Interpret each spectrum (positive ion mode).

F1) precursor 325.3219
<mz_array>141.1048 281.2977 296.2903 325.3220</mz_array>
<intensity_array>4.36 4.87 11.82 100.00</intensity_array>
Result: Composition C20H41N2O+; not identified further. This scan alone may not settle the call. RT = 7.8 min

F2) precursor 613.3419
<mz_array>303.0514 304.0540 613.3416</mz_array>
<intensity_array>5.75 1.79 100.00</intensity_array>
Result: Composition C26H54NaO14+; not identified further. This ion alone may not settle the call. RT = 4.1 min

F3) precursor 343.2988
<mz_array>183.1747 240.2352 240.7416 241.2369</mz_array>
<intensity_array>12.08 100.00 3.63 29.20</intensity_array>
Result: Ion formula probably C19H39N2O3+. This ion alone may not settle the call. Much of the strong signal is not assigned to this ion. RT = 6.3 min

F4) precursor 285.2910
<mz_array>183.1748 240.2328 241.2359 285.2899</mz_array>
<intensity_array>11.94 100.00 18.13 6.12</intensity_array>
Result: [M+H]+ of C17H36N2O; probably N-[3-(Dimethylamino)propyl]dodecanamide, CCCCCCCCCCCC(=O)NCCCN(C)C or a near isomer. RT = 6.3 min.
Ranked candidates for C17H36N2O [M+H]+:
- N-[3-(Dimethylamino)propyl]dodecanamide, CCCCCCCCCCCC(=O)NCCCN(C)C, p=0.90
- something else, p=0.10
Peaks:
- 285.2899 = C17H37N2O+ precursor
- 240.2328 = C15H30NO+ (loss of C2H7N)
- 183.1748 = C12H23O+

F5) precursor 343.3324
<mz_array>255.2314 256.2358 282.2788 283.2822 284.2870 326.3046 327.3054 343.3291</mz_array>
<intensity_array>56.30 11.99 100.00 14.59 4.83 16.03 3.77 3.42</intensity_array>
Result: C20H43N2O2+; most likely C20H42N2O2 as [M+H]+. No structure assigned. RT = 7.6 min.
Ranked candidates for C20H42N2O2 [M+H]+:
- N-[2-(2-hydroxyethylamino)ethyl]hexadecanamide, CCCCCCCCCCCCCCCC(=O)NCCNCCO, p=0.30
- CCCCCCCCCCCCCCCC(=O)N(CCN)CCO (in silico), p=0.09
- something else, p=0.61
Peaks:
- 343.3291 = C20H43N2O2+ precursor
- 326.3046 = C20H40NO2+ (loss of NH3)
- 282.2788 = C18H36NO+ (loss of C2H7NO)
- 255.2314 = C16H31O2+ (loss of C4H12N2)

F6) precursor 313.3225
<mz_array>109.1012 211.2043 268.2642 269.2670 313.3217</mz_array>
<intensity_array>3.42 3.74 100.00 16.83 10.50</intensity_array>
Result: [M+H]+ of C19H40N2O; probably N-[3-(dimethylamino)propyl]tetradecanamide, CCCCCCCCCCCCCC(=O)NCCCN(C)C or a near isomer. Class: Fatty Acyls. RT = 7.1 min.
Ranked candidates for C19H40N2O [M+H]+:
- N-[3-(dimethylamino)propyl]tetradecanamide, CCCCCCCCCCCCCC(=O)NCCCN(C)C, p=0.81
- something else, p=0.19
Peaks:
- 313.3217 = C19H41N2O+ precursor
- 268.2642 = C17H34NO+ (loss of C2H7N)

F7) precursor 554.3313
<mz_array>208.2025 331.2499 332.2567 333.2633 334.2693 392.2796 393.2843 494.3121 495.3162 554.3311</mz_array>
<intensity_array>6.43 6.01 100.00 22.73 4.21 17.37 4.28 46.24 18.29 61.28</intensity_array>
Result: Losses from the precursor: C2H4O2 to 494.3121, C6H10O5 to 392.2796. Tentative formulas, best first: C29H48NO9+, score 0.30; C27H49NNaO9+, score 0.19. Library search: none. RT = 4.7 min

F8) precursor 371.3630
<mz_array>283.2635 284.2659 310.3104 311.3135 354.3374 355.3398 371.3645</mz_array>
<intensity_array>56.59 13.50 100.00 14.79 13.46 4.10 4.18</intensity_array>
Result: C22H47N2O2+; most likely C22H46N2O2 as [M+H]+. No structure assigned. RT = 8.3 min.
Ranked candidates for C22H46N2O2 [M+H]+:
- N-[2-(2-hydroxyethylamino)ethyl]octadecanamide, CCCCCCCCCCCCCCCCCC(=O)NCCNCCO, p=0.30
- N-(2-aminoethyl)-N-(2-hydroxyethyl)octadecanamide, CCCCCCCCCCCCCCCCCC(=O)N(CCN)CCO, p=0.03
- something else, p=0.67
Peaks:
- 371.3645 = C22H47N2O2+ precursor
- 354.3374 = C22H44NO2+ (loss of NH3)
- 310.3104 = C20H40NO+ (loss of C2H7NO)
- 283.2635 = C18H35O2+ (loss of C4H12N2)

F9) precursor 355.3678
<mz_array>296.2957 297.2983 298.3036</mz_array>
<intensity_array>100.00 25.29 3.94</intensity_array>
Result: [M]+ of C22H47N2O; a weak lead is 3-(hexadecanoylamino)propyl-trimethylazanium, CCCCCCCCCCCCCCCC(=O)NCCC[N+](C)(C)C or something close to it. RT = 7.8 min.
Ranked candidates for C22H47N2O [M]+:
- 3-(hexadecanoylamino)propyl-trimethylazanium, CCCCCCCCCCCCCCCC(=O)NCCC[N+](C)(C)C, p=0.51
- something else, p=0.49
Peaks:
- 296.2957 = C19H38NO+ (loss of C3H9N)

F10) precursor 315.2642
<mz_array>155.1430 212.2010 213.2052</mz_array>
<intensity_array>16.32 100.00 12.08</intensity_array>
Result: Tentatively 2-[3-(decanoylamino)propyl-dimethylazaniumyl]acetate, CCCCCCCCCC(=O)NCCC[N+](C)(C)CC(=O)[O-] (C17H34N2O3, [M+H]+). RT = 5.5 min.
Ranked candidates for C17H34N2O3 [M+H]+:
- 2-[3-(decanoylamino)propyl-dimethylazaniumyl]acetate, CCCCCCCCCC(=O)NCCC[N+](C)(C)CC(=O)[O-], p=0.54
- something else, p=0.46
Peaks:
- 212.2010 = C13H26NO+
- 155.1430 = C10H19O+

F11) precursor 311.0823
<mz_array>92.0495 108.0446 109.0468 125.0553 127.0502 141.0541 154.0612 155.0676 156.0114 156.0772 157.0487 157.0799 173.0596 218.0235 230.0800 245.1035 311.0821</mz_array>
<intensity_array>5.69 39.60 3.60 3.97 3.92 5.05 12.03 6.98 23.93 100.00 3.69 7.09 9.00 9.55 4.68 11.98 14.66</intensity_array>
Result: [M+H]+ of C12H14N4O4S, probably Sulfadimethoxine, COc1cc(NS(=O)(=O)c2ccc(N)cc2)nc(OC)n1. Class: Benzene and substituted derivatives. RT = 4.8 min.
Ranked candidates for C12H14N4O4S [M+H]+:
- Sulfadimethoxine, COc1cc(NS(=O)(=O)c2ccc(N)cc2)nc(OC)n1, p=0.78
- sulphamoprine, COc1cc(OC)nc(NS(=O)(=O)c2ccc(N)cc2)n1, p=0.09
- Sulfadoxine, COc1ncnc(NS(=O)(=O)c2ccc(N)cc2)c1OC, p=0.05
- something else, p=0.08
Peaks:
- 311.0821 = C12H15N4O4S+ precursor
- 245.1035 = C12H13N4O2+ (loss of H2O2S)
- 218.0235 = C6H8N3O4S+ (piece *S(=O)(=O)Nc1cc(OC)nc(OC)n1)
- 156.0772 = C6H10N3O2+ (piece *Nc1cc(OC)nc(OC)n1)
- 156.0114 = C6H6NO2S+ (piece *S(=O)(=O)c1ccc(N)cc1)
- 154.0612 = C6H8N3O2+ (piece *Nc1cc(OC)nc(OC)n1)
- 141.0541 = C7H9O3+
- 108.0446 = C6H6NO+
- 92.0495 = C6H6N+ (piece *c1ccc(N)cc1)

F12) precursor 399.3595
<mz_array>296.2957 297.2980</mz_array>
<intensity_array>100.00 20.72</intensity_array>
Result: [M+H]+ of C23H46N2O3; probably pendecamaine, CCCCCCCCCCCCCCCC(=O)NCCC[N+](C)(C)CC(=O)[O-] or a near isomer. Class: Carboxylic acids and derivatives. RT = 7.8 min.
Ranked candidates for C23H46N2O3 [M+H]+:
- pendecamaine, CCCCCCCCCCCCCCCC(=O)NCCC[N+](C)(C)CC(=O)[O-], p=0.80
- something else, p=0.20
Peaks:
- 296.2957 = C19H38NO+

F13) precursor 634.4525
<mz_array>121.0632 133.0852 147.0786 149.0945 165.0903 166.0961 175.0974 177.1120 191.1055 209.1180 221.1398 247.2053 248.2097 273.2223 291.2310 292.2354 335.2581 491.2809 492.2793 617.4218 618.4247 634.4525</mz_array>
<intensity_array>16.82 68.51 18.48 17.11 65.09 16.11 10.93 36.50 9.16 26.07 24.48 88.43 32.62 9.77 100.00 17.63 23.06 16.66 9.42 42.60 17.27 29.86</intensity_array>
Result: Tentatively Nonoxynol-9, CCCCCCCCCc1ccc(OCCOCCOCCOCCOCCOCCOCCOCCOCCO)cc1 (C33H60O10, [M+NH4]+). Class: Phenol ethers. RT = 8.4 min.
Ranked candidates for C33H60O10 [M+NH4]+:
- Nonoxynol-9, CCCCCCCCCc1ccc(OCCOCCOCCOCCOCCOCCOCCOCCOCCO)cc1, p=0.53
- CCC(C)CCC(CC)c1ccc(OCCOCCOCCOCCOCCOCCOCCOCCOCCO)cc1, p=0.07
- CCC(C)CC(C)(CC)c1ccc(OCCOCCOCCOCCOCCOCCOCCOCCOCCO)cc1, p=0.06
- CCCCCCC(C)(C)c1ccc(OCCOCCOCCOCCOCCOCCOCCOCCOCCO)cc1, p=0.05
- something else, p=0.29
Peaks:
- 634.4525 = C33H64NO10+ precursor
- 617.4218 = C33H61O10+ (loss of NH3)
- 492.2793 = C23H42NO10+
- 491.2809 = C24H43O10+
- 335.2581 = C21H35O3+
- 291.2310 = C19H31O2+
- 273.2223 = C19H29O+
- 247.2053 = C17H27O+
- 221.1398 = C10H21O5+
- 209.1180 = C12H17O3+
- 191.1055 = C12H15O2+
- 177.1120 = C8H17O4+
- 175.0974 = C8H15O4+
- 165.0903 = C10H13O2+
- 149.0945 = C10H13O+
- 147.0786 = C10H11O+
- 133.0852 = C6H13O3+
- 121.0632 = C8H9O+

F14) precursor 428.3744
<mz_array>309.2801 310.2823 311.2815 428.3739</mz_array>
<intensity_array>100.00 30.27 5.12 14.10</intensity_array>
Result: [M]+ of C25H50NO4; a weak lead is CCCCCCCCC=CCCCCCCCC(=O)OCC[N+](C)(CCO)CCO or something close to it. RT = 8.4 min.
Ranked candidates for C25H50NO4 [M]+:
- CCCCCCCCC=CCCCCCCCC(=O)OCC[N+](C)(CCO)CCO, p=0.59
- something else, p=0.41
Peaks:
- 428.3739 = C25H50NO4+ precursor
- 309.2801 = C20H37O2+

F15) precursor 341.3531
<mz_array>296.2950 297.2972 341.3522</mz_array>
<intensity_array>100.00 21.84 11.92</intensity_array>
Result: [M+H]+ of C21H44N2O; probably N-[3-(dimethylamino)propyl]hexadecanamide, CCCCCCCCCCCCCCCC(=O)NCCCN(C)C or a near isomer. Class: Fatty Acyls. RT = 7.9 min.
Ranked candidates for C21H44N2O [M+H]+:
- N-[3-(dimethylamino)propyl]hexadecanamide, CCCCCCCCCCCCCCCC(=O)NCCCN(C)C, p=0.74
- something else, p=0.26
Peaks:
- 341.3522 = C21H45N2O+ precursor
- 296.2950 = C19H38NO+ (loss of C2H7N)

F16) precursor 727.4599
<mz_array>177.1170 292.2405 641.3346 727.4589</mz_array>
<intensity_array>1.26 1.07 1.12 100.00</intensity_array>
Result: Ion formula probably C37H68NaO12+. This ion alone may not settle the call. RT = 8.4 min

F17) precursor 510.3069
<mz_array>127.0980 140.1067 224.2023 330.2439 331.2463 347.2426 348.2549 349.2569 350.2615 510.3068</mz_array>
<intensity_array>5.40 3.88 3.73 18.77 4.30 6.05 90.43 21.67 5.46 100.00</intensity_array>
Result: Ion formula probably C27H44NO8+. RT = 4.2 min.
Peaks:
- 510.3068 = C27H44NO8+ precursor
- 348.2549 = C21H34NO3+
- 347.2426 = C18H35O6+
- 330.2439 = C21H32NO2+
- 224.2023 = C14H26NO+
- 140.1067 = C8H14NO+

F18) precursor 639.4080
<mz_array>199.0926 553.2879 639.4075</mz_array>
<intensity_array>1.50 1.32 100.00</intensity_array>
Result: Ion formula probably C35H59O10+. This scan alone may not settle the call. RT = 8.4 min

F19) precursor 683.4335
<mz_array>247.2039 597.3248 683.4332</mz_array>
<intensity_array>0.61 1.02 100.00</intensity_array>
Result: Tentatively Dereplicator Identification - 26-deoxylaidlomycin, CCC(=O)OC(C(C)C(=O)O)C(C)C1OC2(CCC(C)(C3CCC(C)(C4OC(C5OC(C)(O)C(C)CC5C)CC4C)O3)O2)CC(O)C1C (C37H62O11, [M+H]+). This scan alone may not settle the call. RT = 8.4 min.
Ranked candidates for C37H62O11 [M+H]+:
- Dereplicator Identification - 26-deoxylaidlomycin, CCC(=O)OC(C(C)C(=O)O)C(C)C1OC2(CCC(C)(C3CCC(C)(C4OC(C5OC(C)(O)C(C)CC5C)CC4C)O3)O2)CC(O)C1C, p=0.60
- CCC(=O)OC(C(C)C(=O)O)C(C)C1OC2(CCC1C)CCC(C)(C1CCC(C)(C3OC(C4OC(O)(CO)C(C)CC4C)CC3C)O1)O2 (in silico), p=0.03
- something else, p=0.37
Peaks:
- 683.4332 = C37H63O11+ precursor
- 597.3248 = C31H49O11+ (loss of C6H14)
- 247.2039 = C17H27O+

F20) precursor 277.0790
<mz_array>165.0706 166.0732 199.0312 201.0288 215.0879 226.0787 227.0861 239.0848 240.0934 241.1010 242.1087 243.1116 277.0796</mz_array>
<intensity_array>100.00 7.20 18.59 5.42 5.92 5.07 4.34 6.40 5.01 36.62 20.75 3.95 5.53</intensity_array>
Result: [M+H-H2O]+ of C19H15ClO, probably (2-Chlorophenyl)diphenylmethanol, OC(c1ccccc1)(c1ccccc1)c1ccccc1Cl. Class: Triphenyl compounds. RT = 5.9 min.
Ranked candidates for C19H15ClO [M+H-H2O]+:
- (2-Chlorophenyl)diphenylmethanol, OC(c1ccccc1)(c1ccccc1)c1ccccc1Cl, p=0.76
- something else, p=0.24
Peaks:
- 277.0796 = C19H14Cl+ precursor
- 241.1010 = C19H13+ (loss of HCl)
- 227.0861 = C18H11+ (loss of CH3Cl)
- 215.0879 = C17H11+ (loss of C2H3Cl)
- 199.0312 = C13H8Cl+ (loss of C6H6)
- 165.0706 = C13H9+

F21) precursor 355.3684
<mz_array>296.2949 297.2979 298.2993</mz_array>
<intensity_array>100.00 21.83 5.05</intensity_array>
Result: [M]+ of C22H47N2O; a weak lead is 3-(hexadecanoylamino)propyl-trimethylazanium, CCCCCCCCCCCCCCCC(=O)NCCC[N+](C)(C)C or something close to it. Class: Fatty Acyls. RT = 7.8 min.
Ranked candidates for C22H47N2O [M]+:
- 3-(hexadecanoylamino)propyl-trimethylazanium, CCCCCCCCCCCCCCCC(=O)NCCC[N+](C)(C)C, p=0.51
- something else, p=0.49
Peaks:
- 296.2949 = C19H38NO+ (loss of C3H9N)

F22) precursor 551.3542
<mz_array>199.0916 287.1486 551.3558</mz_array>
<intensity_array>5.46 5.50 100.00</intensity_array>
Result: Ion formula probably C31H51O8+. This scan alone may not settle the call. RT = 8.4 min.
Peaks:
- 551.3558 = C31H51O8+ precursor
- 287.1486 = C14H23O6+

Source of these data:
Species named by the depositors: Homo sapiens
MS platform: maXis
This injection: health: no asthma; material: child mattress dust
Dataset: Mattress Dust
